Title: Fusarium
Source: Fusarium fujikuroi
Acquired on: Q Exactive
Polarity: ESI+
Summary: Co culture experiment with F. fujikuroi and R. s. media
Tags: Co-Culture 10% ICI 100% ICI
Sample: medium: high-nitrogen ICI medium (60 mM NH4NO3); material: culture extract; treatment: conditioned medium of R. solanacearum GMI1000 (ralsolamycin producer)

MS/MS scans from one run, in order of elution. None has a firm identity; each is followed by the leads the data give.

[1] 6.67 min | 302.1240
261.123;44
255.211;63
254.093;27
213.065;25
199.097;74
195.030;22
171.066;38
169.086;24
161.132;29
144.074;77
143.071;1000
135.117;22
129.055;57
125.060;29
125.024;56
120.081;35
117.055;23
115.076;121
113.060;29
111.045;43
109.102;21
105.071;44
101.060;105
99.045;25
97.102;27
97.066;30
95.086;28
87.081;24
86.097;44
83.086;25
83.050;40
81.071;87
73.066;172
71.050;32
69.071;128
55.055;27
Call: Tentative formulas, best first: C13H20NO7+ (71% of fragment height). Fragments with one fitting formula: 129.055 C6H9O3+, 125.024 C6H5O3+, 115.076 C6H11O2+, 101.060 C5H9O2+, 81.071 C6H9+.

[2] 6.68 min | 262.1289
262.125;63
233.129;45
229.107;43
219.175;151
215.118;75
189.113;32
185.082;25
171.065;65 = C8H11O4+ (C3H9NO2 lost)
157.086;31
145.050;42 = C6H9O4+
143.070;52
130.058;77
129.055;1000 = C6H9O3+
125.097;21
121.085;43
120.081;496
117.055;72 = C5H9O3+
115.076;92 = C6H11O2+
114.055;42
113.060;31
112.048;25
111.045;326 = C6H7O2+
105.071;34
101.060;80 = C5H9O2+
97.102;29
91.055;195 = C7H7+
87.045;38
86.097;29
86.061;152
85.029;26
83.050;32
73.066;56 = C4H9O+
70.066;36
69.071;59 = C5H9+
68.050;22
67.055;42 = C5H7+
Call: Ion formula probably C11H20NO6+. A better scan would help confirm this.

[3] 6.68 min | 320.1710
301.216;31
273.221;29
255.211;33
171.102;29
166.086;20
162.091;101 = C10H12NO+
157.087;21
145.050;28
144.074;78
143.071;1000
139.076;43 = C8H11O2+
137.133;22
132.102;40
129.055;44 = C6H9O3+
121.065;43 = C8H9O+
120.081;128
117.055;35
116.079;22
115.076;349 = C6H11O2+
105.071;66 = C8H9+
102.064;22
101.060;111 = C5H9O2+
97.102;36
86.097;73
73.066;168 = C4H9O+
71.050;21
69.071;27
Call: C14H26NO7+; most likely C14H22O7 as [M+NH4]+. No structure assigned.

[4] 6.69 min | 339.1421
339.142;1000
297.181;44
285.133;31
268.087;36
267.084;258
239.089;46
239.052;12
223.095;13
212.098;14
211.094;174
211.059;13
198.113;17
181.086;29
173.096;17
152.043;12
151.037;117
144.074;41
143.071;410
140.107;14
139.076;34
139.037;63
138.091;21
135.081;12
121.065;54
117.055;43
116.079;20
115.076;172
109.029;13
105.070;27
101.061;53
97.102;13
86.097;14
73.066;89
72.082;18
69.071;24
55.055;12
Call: Fragments with one fitting formula: 121.065 C8H9O+, 117.055 C5H9O3+, 115.076 C6H11O2+, 105.070 C8H9+, 101.061 C5H9O2+.

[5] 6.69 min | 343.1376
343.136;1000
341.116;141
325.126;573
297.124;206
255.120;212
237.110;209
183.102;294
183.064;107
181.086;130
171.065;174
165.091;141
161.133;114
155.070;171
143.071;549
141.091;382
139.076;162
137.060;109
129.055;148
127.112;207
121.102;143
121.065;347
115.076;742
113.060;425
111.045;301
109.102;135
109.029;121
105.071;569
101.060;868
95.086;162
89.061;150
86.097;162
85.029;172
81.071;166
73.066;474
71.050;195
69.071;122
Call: Neutral losses: C6H10O5 to 181.086. Fragments with one fitting formula: 161.133 C12H17+, 141.091 C8H13O2+, 129.055 C6H9O3+, 127.112 C8H15O+, 121.102 C9H13+, 121.065 C8H9O+, 115.076 C6H11O2+, 113.060 C6H9O2+, 111.045 C6H7O2+, 109.102 C8H13+, 109.029 C6H5O2+, 105.071 C8H9+, 101.060 C5H9O2+, 95.086 C7H11+, 89.061 C4H9O2+, 86.097 C5H12N+, 85.029 C4H5O2+, 81.071 C6H9+.

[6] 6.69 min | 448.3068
413.290;234
412.285;875 = C26H38NO3+ (2 H2O lost)
338.255;262
337.253;1000 = C24H33O+
335.237;150 = C24H31O+
319.242;503 = C24H31+
227.143;333 = C16H19O+
213.164;249 = C16H21+
212.056;565 = C9H10NO5+
209.133;204 = C16H17+
209.117;629 = C12H17O3+
199.149;156 = C15H19+
196.061;468 = C9H10NO4+
185.133;154 = C14H17+
182.045;299 = C8H8NO4+
171.065;353 = C8H11O4+
159.117;215 = C12H15+
158.081;389 = C7H12NO3+
151.039;202 = C8H7O3+
145.050;296 = C6H9O4+
143.071;688
137.046;512
135.081;470 = C9H11O+
130.160;148 = C8H20N+
129.055;448 = C6H9O3+
120.081;190 = C8H10N+
117.055;165 = C5H9O3+
116.071;143 = C5H10NO2+
115.076;312 = C6H11O2+
111.045;201 = C6H7O2+
105.071;142 = C8H9+
103.040;210 = C4H7O3+
101.061;418 = C5H9O2+
90.092;143 = C4H12NO+
76.040;417 = C2H6NO2+
73.066;221 = C4H9O+
Call: Ion formula probably C26H42NO5+.

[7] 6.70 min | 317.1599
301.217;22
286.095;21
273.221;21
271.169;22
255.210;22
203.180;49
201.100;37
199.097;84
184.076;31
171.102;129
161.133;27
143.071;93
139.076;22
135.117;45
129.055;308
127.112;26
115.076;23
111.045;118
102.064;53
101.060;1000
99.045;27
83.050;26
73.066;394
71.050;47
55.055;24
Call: Neutral losses: C6H10O4 to 171.102. Fragments with one fitting formula: 129.055 C6H9O3+, 111.045 C6H7O2+, 101.060 C5H9O2+.

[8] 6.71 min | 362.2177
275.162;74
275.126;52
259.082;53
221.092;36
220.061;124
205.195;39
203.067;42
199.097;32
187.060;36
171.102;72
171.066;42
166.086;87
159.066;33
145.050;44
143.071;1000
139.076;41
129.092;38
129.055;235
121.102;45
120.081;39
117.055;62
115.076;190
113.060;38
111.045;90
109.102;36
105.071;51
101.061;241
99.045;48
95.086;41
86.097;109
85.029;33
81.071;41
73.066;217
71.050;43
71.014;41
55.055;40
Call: Tentative formulas, best first: C17H32NO7+ (74% of fragment height). Under C17H32NO7+: peaks explained: 171.102 C9H15O3+, 171.066 C8H11O4+, 166.086 C9H12NO2+, 145.050 C6H9O4+, 139.076 C8H11O2+, 129.055 C6H9O3+, 121.102 C9H13+, 117.055 C5H9O3+, 115.076 C6H11O2+, 111.045 C6H7O2+, 105.071 C8H9+, 101.061 C5H9O2+, 99.045 C5H7O2+, 95.086 C7H11+, 81.071 C6H9+, 73.066 C4H9O+, 71.050 C4H7O+, 71.014 C3H3O2+, 55.055 C4H7+.

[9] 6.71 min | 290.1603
220.064;273
203.037;29
185.081;59 = C9H13O4+
174.059;1000
173.044;31
172.097;40 = C8H14NO3+
150.058;43
146.027;115
144.074;63
143.071;885
133.032;55
131.071;237 = C6H11O3+
131.034;31
129.055;50 = C6H9O3+
125.096;68 = C8H13O+
125.060;30
121.102;56 = C9H13+
121.029;34
117.055;30
115.076;206 = C6H11O2+
113.060;237 = C6H9O2+
107.086;31
105.070;31
103.040;40 = C4H7O3+
101.060;238 = C5H9O2+
100.022;30
97.102;70 = C7H13+
97.066;37
88.040;114
85.066;75 = C5H9O+
85.029;45 = C4H5O2+
81.071;52 = C6H9+
73.066;185 = C4H9O+
71.087;28
71.050;27
69.071;36
Call: C13H24NO6+; most likely C13H20O6 as [M+NH4]+. No structure assigned.

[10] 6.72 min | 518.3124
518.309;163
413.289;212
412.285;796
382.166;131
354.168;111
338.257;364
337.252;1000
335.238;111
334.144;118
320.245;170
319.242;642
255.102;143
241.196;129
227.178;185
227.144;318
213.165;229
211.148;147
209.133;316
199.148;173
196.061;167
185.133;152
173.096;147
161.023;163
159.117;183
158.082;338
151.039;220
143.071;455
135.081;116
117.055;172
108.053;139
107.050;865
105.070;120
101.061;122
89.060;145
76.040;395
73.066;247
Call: Fragments with one fitting formula: 158.082 C7H12NO3+, 135.081 C9H11O+, 117.055 C5H9O3+, 107.050 C7H7O+, 105.070 C8H9+, 101.061 C5H9O2+, 89.060 C4H9O2+.

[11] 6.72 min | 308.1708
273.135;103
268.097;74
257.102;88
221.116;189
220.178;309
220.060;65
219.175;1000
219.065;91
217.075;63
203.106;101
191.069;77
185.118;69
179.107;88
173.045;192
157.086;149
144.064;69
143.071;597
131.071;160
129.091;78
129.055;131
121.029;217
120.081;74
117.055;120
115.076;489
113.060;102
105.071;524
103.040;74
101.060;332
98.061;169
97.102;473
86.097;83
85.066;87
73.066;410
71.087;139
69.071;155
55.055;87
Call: Neutral losses: H2O + NH3 to 273.135. Fragments with one fitting formula: 131.071 C6H11O3+, 129.091 C7H13O2+, 129.055 C6H9O3+, 117.055 C5H9O3+, 115.076 C6H11O2+, 113.060 C6H9O2+, 105.071 C8H9+, 103.040 C4H7O3+, 101.060 C5H9O2+, 98.061 C5H8NO+, 97.102 C7H13+, 86.097 C5H12N+, 85.066 C5H9O+.

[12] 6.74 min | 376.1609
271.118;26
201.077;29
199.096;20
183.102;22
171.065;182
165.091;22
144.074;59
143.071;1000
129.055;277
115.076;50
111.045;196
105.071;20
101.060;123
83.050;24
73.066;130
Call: Tentative formulas, best first: C16H26NO9+ (84% of fragment height); C17H30NO4S2+ (81% of fragment height). Fragments with one fitting formula: 129.055 C6H9O3+, 111.045 C6H7O2+, 101.060 C5H9O2+.

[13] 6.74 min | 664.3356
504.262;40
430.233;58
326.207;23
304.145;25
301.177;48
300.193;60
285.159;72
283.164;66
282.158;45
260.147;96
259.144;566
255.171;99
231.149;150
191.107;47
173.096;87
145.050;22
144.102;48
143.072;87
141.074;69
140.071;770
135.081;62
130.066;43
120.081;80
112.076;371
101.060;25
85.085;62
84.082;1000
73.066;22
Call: Fragments with one fitting formula: 140.071 C7H10NO2+, 135.081 C9H11O+, 120.081 C8H10N+, 112.076 C6H10NO+, 84.082 C5H10N+.

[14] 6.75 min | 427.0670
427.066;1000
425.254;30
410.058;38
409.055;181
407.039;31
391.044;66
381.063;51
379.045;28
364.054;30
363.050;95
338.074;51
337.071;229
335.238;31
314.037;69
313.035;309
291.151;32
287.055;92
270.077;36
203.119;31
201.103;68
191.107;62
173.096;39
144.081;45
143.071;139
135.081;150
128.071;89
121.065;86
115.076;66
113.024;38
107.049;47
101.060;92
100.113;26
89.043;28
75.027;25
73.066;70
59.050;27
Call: Neutral losses: CH2O2 to 381.063. Fragments with one fitting formula: 144.081 C10H10N+, 135.081 C9H11O+, 128.071 C6H10NO2+, 121.065 C8H9O+, 115.076 C6H11O2+, 113.024 C5H5O3+, 107.049 C7H7O+, 101.060 C5H9O2+, 100.113 C6H14N+.

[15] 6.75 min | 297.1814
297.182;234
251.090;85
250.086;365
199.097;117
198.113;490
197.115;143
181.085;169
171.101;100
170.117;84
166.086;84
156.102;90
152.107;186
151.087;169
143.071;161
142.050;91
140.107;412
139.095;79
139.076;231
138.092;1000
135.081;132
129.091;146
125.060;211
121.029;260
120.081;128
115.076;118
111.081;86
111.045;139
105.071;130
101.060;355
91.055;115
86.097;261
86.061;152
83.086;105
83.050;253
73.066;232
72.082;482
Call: Fragments with one fitting formula: 142.050 C6H8NO3+, 140.107 C8H14NO+, 138.092 C8H12NO+, 135.081 C9H11O+, 129.091 C7H13O2+, 125.060 C7H9O2+, 120.081 C8H10N+, 115.076 C6H11O2+, 111.081 C7H11O+, 111.045 C6H7O2+, 105.071 C8H9+, 101.060 C5H9O2+, 91.055 C7H7+, 86.097 C5H12N+, 86.061 C4H8NO+, 83.086 C6H11+, 83.050 C5H7O+.
